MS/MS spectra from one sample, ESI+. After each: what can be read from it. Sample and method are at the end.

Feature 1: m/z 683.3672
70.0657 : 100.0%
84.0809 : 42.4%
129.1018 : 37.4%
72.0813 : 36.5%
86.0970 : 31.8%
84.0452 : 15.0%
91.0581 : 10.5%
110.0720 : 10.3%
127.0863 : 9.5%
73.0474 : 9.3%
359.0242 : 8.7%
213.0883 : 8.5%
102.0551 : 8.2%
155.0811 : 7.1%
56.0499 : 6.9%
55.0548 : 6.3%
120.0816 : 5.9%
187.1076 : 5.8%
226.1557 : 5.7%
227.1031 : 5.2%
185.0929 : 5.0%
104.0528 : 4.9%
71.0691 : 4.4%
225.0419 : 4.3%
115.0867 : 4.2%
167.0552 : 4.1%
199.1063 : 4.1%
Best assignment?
By mass alone: 120.0816 C8H10N+, 110.0720 C5H8N3+, 102.0551 C4H8NO2+, 86.0970 C5H12N+, 84.0809 C5H10N+, 84.0452 C4H6NO+, 72.0813 C4H10N+, 70.0657 C4H8N+, 56.0499 C3H6N+, 55.0548 C4H7+. Often a marker: 86.0970 (leucine or isoleucine immonium), 84.0809 (lysine or pipecolate immonium), 70.0657 (proline immonium); isomers are possible.

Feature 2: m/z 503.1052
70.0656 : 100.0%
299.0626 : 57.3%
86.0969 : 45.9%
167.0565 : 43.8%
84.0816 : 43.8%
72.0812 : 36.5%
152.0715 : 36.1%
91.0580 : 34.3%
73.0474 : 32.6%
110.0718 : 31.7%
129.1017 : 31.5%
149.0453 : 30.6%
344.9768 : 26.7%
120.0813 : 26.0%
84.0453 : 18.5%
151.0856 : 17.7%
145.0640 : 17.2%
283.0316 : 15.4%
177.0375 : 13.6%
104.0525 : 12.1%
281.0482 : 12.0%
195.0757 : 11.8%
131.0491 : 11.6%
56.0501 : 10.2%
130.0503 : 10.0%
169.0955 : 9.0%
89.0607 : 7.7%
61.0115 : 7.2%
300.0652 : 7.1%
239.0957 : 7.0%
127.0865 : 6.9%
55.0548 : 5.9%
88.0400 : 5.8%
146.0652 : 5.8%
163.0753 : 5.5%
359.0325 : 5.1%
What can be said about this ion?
By mass alone: 152.0715 C8H10NO2+, 149.0453 C5H9O5+, 130.0503 C5H8NO3+, 120.0813 C8H10N+, 110.0718 C5H8N3+, 89.0607 C4H9O2+, 88.0400 C3H6NO2+, 86.0969 C5H12N+, 84.0816 C5H10N+, 84.0453 C4H6NO+, 72.0812 C4H10N+, 70.0656 C4H8N+, 56.0501 C3H6N+, 55.0548 C4H7+. Often a marker: 120.0813 (phenylalanine immonium), 110.0718 (histidine immonium), 86.0969 (leucine or isoleucine immonium); isomers are possible.

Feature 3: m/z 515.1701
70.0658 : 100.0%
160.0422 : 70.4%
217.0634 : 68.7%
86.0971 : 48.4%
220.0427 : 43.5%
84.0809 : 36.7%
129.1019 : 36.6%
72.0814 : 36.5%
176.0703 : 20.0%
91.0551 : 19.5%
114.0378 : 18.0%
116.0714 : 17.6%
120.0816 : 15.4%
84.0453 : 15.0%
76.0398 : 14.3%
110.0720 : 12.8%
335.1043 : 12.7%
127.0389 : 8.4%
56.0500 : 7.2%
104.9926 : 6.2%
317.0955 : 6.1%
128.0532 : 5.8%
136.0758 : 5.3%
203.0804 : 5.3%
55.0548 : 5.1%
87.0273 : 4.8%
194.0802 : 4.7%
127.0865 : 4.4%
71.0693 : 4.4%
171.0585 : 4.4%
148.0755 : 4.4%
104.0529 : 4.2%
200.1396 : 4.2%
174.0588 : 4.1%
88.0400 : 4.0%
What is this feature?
By mass alone: 120.0816 C8H10N+, 116.0714 C5H10NO2+, 110.0720 C5H8N3+, 91.0551 C7H7+, 86.0971 C5H12N+, 84.0809 C5H10N+, 84.0453 C4H6NO+, 76.0398 C2H6NO2+, 72.0814 C4H10N+, 70.0658 C4H8N+, 56.0500 C3H6N+, 55.0548 C4H7+. Often a marker: 120.0816 (phenylalanine immonium), 91.0551 (benzyl or tropylium), 86.0971 (leucine or isoleucine immonium); isomers are possible. Ranked ion formulas (unconfirmed): C23H27N6O6S+ (score 0.10, explains 98%).

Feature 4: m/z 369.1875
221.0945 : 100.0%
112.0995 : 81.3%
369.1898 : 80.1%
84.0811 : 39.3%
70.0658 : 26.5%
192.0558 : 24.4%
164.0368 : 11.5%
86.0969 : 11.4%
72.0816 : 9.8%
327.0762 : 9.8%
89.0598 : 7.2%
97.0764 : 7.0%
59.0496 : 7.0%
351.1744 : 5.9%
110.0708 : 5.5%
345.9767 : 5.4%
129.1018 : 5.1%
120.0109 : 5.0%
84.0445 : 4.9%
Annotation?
By mass alone: 97.0764 C5H9N2+, 89.0598 C4H9O2+, 86.0969 C5H12N+, 84.0811 C5H10N+, 72.0816 C4H10N+, 70.0658 C4H8N+, 59.0496 C3H7O+. Often a marker: 84.0811 (lysine or pipecolate immonium), 70.0658 (proline immonium); isomers are possible.

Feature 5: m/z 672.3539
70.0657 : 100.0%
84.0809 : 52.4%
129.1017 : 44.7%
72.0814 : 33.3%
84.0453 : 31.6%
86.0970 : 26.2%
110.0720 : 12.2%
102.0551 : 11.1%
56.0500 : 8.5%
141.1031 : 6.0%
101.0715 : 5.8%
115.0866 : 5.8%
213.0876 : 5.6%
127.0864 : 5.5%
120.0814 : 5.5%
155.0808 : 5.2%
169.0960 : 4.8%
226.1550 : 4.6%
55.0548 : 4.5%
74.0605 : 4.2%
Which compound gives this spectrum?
By mass alone: 141.1031 C7H13N2O+, 120.0814 C8H10N+, 115.0866 C5H11N2O+, 110.0720 C5H8N3+, 102.0551 C4H8NO2+, 101.0715 C4H9N2O+, 86.0970 C5H12N+, 84.0809 C5H10N+, 84.0453 C4H6NO+, 72.0814 C4H10N+, 70.0657 C4H8N+, 56.0500 C3H6N+. Often a marker: 86.0970 (leucine or isoleucine immonium), 84.0809 (lysine or pipecolate immonium), 84.0453 (glutamate or glutamine fragment); isomers are possible.

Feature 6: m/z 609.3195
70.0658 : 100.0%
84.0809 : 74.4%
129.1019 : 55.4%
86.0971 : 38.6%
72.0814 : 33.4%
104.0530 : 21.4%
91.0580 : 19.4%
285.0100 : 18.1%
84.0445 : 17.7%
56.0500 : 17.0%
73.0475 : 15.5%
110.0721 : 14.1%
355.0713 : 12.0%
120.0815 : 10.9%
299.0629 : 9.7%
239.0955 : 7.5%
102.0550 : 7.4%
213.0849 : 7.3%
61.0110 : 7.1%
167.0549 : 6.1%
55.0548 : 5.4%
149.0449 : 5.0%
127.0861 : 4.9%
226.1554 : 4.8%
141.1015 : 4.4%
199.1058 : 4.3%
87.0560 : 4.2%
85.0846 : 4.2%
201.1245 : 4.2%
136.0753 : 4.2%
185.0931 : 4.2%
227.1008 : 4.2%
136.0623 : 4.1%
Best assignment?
By mass alone: 120.0815 C8H10N+, 110.0721 C5H8N3+, 102.0550 C4H8NO2+, 86.0971 C5H12N+, 84.0809 C5H10N+, 84.0445 C4H6NO+, 72.0814 C4H10N+, 70.0658 C4H8N+, 56.0500 C3H6N+, 55.0548 C4H7+. Often a marker: 86.0971 (leucine or isoleucine immonium), 84.0809 (lysine or pipecolate immonium), 84.0445 (glutamate or glutamine fragment); isomers are possible.

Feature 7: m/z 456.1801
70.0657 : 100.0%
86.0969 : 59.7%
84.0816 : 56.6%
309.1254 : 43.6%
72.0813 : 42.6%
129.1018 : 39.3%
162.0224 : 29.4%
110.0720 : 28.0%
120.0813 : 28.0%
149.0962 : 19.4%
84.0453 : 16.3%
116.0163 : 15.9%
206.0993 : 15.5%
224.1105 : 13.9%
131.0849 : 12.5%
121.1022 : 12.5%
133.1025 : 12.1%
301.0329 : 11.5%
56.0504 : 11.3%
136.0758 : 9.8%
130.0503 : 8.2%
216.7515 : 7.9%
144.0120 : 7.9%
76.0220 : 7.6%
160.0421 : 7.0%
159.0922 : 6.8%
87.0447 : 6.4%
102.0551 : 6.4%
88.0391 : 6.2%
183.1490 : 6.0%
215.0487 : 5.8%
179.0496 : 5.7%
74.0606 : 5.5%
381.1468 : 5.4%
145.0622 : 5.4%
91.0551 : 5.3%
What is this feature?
By mass alone: 159.0922 C10H11N2+, 136.0758 C8H10NO+, 130.0503 C5H8NO3+, 121.1022 C9H13+, 120.0813 C8H10N+, 110.0720 C5H8N3+, 102.0551 C4H8NO2+, 91.0551 C7H7+, 88.0391 C3H6NO2+, 87.0447 C4H7O2+, 86.0969 C5H12N+, 84.0816 C5H10N+, 84.0453 C4H6NO+, 74.0606 C3H8NO+, 72.0813 C4H10N+, 70.0657 C4H8N+. Often a marker: 120.0813 (phenylalanine immonium), 110.0720 (histidine immonium), 86.0969 (leucine or isoleucine immonium); isomers are possible.

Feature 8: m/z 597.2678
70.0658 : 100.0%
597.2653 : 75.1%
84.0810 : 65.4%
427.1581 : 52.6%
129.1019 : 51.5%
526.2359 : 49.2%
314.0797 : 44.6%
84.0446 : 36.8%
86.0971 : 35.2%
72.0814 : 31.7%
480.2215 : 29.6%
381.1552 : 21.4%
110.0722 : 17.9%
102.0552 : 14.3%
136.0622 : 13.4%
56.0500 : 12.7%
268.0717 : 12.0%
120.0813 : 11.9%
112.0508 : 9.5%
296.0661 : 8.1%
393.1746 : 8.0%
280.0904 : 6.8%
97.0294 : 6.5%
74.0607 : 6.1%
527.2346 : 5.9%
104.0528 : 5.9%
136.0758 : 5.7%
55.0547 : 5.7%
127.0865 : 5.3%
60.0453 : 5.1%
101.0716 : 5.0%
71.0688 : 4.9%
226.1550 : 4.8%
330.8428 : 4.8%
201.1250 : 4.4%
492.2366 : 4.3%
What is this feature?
By mass alone: 136.0622 C5H6N5+, 120.0813 C8H10N+, 112.0508 C4H6N3O+, 102.0552 C4H8NO2+, 97.0294 C5H5O2+, 86.0971 C5H12N+, 84.0810 C5H10N+, 84.0446 C4H6NO+, 74.0607 C3H8NO+, 72.0814 C4H10N+, 70.0658 C4H8N+, 56.0500 C3H6N+, 55.0547 C4H7+. Often a marker: 86.0971 (leucine or isoleucine immonium), 84.0810 (lysine or pipecolate immonium), 84.0446 (glutamate or glutamine fragment); isomers are possible.

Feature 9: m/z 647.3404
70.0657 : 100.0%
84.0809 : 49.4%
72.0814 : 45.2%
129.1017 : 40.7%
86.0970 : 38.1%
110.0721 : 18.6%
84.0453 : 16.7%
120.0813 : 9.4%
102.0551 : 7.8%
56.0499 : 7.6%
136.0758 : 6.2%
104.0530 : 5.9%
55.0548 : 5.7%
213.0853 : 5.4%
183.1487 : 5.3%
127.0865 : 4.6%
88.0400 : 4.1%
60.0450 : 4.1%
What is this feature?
By mass alone: 120.0813 C8H10N+, 110.0721 C5H8N3+, 102.0551 C4H8NO2+, 86.0970 C5H12N+, 84.0809 C5H10N+, 72.0814 C4H10N+, 70.0657 C4H8N+, 56.0499 C3H6N+, 55.0548 C4H7+. Often a marker: 110.0721 (histidine immonium), 86.0970 (leucine or isoleucine immonium), 84.0809 (lysine or pipecolate immonium); isomers are possible.

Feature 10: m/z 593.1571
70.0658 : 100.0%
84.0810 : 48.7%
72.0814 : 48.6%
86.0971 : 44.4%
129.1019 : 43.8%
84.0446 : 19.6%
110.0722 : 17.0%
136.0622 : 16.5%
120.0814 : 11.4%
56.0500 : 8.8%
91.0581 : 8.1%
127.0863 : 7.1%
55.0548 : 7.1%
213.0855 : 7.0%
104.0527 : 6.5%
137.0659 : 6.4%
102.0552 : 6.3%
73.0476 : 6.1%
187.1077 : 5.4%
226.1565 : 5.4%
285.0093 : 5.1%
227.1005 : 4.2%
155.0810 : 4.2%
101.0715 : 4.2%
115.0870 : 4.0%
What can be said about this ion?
By mass alone: 136.0622 C5H6N5+, 120.0814 C8H10N+, 102.0552 C4H8NO2+, 86.0971 C5H12N+, 84.0810 C5H10N+, 84.0446 C4H6NO+, 72.0814 C4H10N+, 70.0658 C4H8N+, 56.0500 C3H6N+, 55.0548 C4H7+. Often a marker: 136.0622 (protonated adenine), 86.0971 (leucine or isoleucine immonium), 84.0810 (lysine or pipecolate immonium); isomers are possible.

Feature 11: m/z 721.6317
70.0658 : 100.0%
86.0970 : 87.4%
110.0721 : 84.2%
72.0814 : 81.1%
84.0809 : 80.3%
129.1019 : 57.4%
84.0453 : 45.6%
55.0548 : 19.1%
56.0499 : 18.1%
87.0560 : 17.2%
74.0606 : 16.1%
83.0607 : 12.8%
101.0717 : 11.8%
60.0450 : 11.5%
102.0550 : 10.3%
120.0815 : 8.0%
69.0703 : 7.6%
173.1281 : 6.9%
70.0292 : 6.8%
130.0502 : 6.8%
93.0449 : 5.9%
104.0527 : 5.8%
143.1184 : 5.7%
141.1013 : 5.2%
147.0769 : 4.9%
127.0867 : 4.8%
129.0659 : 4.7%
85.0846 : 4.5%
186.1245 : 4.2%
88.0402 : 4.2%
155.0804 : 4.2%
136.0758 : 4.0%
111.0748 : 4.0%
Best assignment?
By mass alone: 143.1184 C7H15N2O+, 130.0502 C5H8NO3+, 120.0815 C8H10N+, 110.0721 C5H8N3+, 102.0550 C4H8NO2+, 101.0717 C4H9N2O+, 93.0449 C5H5N2+, 87.0560 C3H7N2O+, 86.0970 C5H12N+, 84.0809 C5H10N+, 84.0453 C4H6NO+, 83.0607 C4H7N2+, 74.0606 C3H8NO+, 72.0814 C4H10N+, 70.0658 C4H8N+, 70.0292 C3H4NO+, 69.0703 C5H9+, 60.0450 C2H6NO+, 56.0499 C3H6N+, 55.0548 C4H7+. Often a marker: 110.0721 (histidine immonium), 86.0970 (leucine or isoleucine immonium), 84.0809 (lysine or pipecolate immonium); isomers are possible.

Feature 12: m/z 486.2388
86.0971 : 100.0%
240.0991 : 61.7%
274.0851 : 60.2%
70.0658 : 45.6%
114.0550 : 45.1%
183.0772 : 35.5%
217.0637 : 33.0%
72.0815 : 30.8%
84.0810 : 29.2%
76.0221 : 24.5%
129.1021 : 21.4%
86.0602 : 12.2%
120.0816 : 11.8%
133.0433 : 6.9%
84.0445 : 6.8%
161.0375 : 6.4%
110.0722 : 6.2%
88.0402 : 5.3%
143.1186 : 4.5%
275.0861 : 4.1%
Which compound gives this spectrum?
By mass alone: 120.0816 C8H10N+, 114.0550 C5H8NO2+, 88.0402 C3H6NO2+, 86.0971 C5H12N+, 86.0602 C4H8NO+, 84.0810 C5H10N+, 84.0445 C4H6NO+, 72.0815 C4H10N+, 70.0658 C4H8N+. Often a marker: 86.0971 (leucine or isoleucine immonium), 84.0810 (lysine or pipecolate immonium), 70.0658 (proline immonium); isomers are possible.

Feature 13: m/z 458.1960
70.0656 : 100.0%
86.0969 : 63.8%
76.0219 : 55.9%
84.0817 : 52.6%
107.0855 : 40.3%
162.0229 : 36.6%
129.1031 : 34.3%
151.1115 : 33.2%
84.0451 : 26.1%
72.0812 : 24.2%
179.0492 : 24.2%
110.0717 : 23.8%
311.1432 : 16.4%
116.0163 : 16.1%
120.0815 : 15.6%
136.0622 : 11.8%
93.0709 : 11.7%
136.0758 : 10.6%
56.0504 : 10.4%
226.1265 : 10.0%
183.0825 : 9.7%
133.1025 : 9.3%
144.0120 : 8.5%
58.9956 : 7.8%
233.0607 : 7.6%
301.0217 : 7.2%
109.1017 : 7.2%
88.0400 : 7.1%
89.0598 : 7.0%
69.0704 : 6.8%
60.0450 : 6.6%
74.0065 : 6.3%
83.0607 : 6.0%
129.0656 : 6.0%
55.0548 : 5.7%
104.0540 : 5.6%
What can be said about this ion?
By mass alone: 136.0758 C8H10NO+, 136.0622 C5H6N5+, 129.1031 C6H13N2O+, 120.0815 C8H10N+, 110.0717 C5H8N3+, 109.1017 C8H13+, 107.0855 C8H11+, 89.0598 C4H9O2+, 88.0400 C3H6NO2+, 86.0969 C5H12N+, 84.0817 C5H10N+, 84.0451 C4H6NO+, 83.0607 C4H7N2+, 72.0812 C4H10N+, 70.0656 C4H8N+, 69.0704 C5H9+, 60.0450 C2H6NO+, 55.0548 C4H7+. Often a marker: 120.0815 (phenylalanine immonium), 110.0717 (histidine immonium), 86.0969 (leucine or isoleucine immonium); isomers are possible. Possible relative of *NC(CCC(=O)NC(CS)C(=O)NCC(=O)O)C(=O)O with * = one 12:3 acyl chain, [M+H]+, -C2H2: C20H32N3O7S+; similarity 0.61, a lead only.

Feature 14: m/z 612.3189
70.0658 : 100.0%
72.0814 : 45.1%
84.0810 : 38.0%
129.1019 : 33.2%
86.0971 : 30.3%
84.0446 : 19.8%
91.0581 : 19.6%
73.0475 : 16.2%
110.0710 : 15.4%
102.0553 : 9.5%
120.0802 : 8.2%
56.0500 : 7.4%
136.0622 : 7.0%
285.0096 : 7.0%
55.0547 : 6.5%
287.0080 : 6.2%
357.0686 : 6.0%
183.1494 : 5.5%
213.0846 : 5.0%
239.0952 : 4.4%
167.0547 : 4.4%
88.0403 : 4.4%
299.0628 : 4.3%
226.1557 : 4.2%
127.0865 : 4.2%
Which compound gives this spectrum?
By mass alone: 136.0622 C5H6N5+, 102.0553 C4H8NO2+, 86.0971 C5H12N+, 84.0810 C5H10N+, 84.0446 C4H6NO+, 72.0814 C4H10N+, 70.0658 C4H8N+, 56.0500 C3H6N+, 55.0547 C4H7+. Often a marker: 86.0971 (leucine or isoleucine immonium), 84.0810 (lysine or pipecolate immonium), 84.0446 (glutamate or glutamine fragment); isomers are possible.

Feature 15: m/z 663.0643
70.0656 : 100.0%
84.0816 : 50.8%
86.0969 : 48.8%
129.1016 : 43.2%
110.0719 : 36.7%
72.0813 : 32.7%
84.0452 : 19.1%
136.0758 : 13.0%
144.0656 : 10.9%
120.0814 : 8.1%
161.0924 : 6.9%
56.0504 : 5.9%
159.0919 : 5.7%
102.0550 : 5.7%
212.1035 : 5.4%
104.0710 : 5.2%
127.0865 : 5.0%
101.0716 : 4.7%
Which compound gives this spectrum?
By mass alone: 161.0924 C6H13N2O3+, 159.0919 C10H11N2+, 144.0656 C6H10NO3+, 120.0814 C8H10N+, 110.0719 C5H8N3+, 104.0710 C4H10NO2+, 102.0550 C4H8NO2+, 86.0969 C5H12N+, 84.0816 C5H10N+, 84.0452 C4H6NO+, 72.0813 C4H10N+, 70.0656 C4H8N+. Often a marker: 110.0719 (histidine immonium), 86.0969 (leucine or isoleucine immonium), 84.0816 (lysine or pipecolate immonium); isomers are possible.

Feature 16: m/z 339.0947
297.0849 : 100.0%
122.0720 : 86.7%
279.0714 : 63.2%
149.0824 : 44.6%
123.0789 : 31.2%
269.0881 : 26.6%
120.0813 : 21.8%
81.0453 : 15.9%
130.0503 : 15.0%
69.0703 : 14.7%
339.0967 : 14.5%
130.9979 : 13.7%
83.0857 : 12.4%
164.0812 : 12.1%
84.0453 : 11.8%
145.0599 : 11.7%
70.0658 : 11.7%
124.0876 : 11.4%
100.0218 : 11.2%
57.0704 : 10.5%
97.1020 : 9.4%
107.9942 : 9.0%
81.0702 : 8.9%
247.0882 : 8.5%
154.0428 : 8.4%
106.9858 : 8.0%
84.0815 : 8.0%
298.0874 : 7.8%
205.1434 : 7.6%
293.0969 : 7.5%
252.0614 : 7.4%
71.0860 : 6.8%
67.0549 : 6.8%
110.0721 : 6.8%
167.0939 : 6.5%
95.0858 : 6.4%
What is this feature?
Precursor loses C2H2O to 297.0849. By mass alone: 149.0824 C7H9N4+, 130.0503 C5H8NO3+, 124.0876 C6H10N3+, 122.0720 C6H8N3+, 120.0813 C8H10N+, 110.0721 C5H8N3+, 97.1020 C7H13+, 95.0858 C7H11+, 84.0815 C5H10N+, 84.0453 C4H6NO+, 83.0857 C6H11+, 81.0702 C6H9+, 81.0453 C4H5N2+, 71.0860 C5H11+, 70.0658 C4H8N+, 69.0703 C5H9+, 67.0549 C5H7+, 57.0704 C4H9+. Often a marker: 120.0813 (phenylalanine immonium); isomers are possible.

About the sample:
Study organism: Rattus norvegicus
Acquired on: Thermo Q Exactive HF-X Orbitrap
Method: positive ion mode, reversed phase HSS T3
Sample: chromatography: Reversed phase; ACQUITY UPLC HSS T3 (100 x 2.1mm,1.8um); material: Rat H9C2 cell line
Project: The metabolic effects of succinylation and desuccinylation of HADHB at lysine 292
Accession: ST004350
